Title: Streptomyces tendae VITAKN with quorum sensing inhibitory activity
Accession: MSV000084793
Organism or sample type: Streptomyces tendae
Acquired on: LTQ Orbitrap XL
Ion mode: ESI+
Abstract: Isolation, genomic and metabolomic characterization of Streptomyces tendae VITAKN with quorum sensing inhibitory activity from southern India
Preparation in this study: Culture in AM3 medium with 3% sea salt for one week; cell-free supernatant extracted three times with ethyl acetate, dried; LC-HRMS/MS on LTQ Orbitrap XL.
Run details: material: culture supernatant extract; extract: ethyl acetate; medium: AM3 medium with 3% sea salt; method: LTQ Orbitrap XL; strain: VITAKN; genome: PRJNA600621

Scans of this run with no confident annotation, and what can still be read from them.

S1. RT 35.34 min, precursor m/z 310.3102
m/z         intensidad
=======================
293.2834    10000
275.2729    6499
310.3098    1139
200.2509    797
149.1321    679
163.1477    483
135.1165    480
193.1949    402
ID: Tentative composition C20H40NO+. (p = 0.86).
Peaks: 135.1165 = C10H15+ (C10H25NO lost) | 149.1321 = C11H17+ (C9H23NO lost) | 163.1477 = C12H19+ (C8H21NO lost) | 193.1949 = C14H25+ (C6H15NO lost) | 275.2729 = C20H35+ (H2O + NH3 lost) | 293.2834 = C20H37O+ (NH3 lost) | 310.3098 = C20H40NO+ (precursor)

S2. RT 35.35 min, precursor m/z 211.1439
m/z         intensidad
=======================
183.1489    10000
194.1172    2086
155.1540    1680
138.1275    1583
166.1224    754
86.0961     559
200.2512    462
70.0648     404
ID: Likely formula C11H18N2O2 ([M+H]+, ion C11H19N2O2+). Class: Carboxylic acids and derivatives. (p = 0.86).
Peaks: 70.0648 = C4H8N+ (C7H11NO2 lost) | 86.0961 = C5H12N+ (C6H7NO2 lost) | 138.1275 = C9H16N+ (C2H3NO2 lost) | 155.1540 = C9H19N2+ (C2O2 lost) | 166.1224 = C10H16NO+ (CH3NO lost) | 183.1489 = C10H19N2O+ (CO lost) | 194.1172 = C11H16NO2+ (NH3 lost)

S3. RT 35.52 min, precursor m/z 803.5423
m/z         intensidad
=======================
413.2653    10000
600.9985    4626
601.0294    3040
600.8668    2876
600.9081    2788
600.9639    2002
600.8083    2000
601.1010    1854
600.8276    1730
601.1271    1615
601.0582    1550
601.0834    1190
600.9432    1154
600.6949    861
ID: Tentative composition C48H76NaO8+. Some main peaks are unassigned, so the spectrum may be mixed.
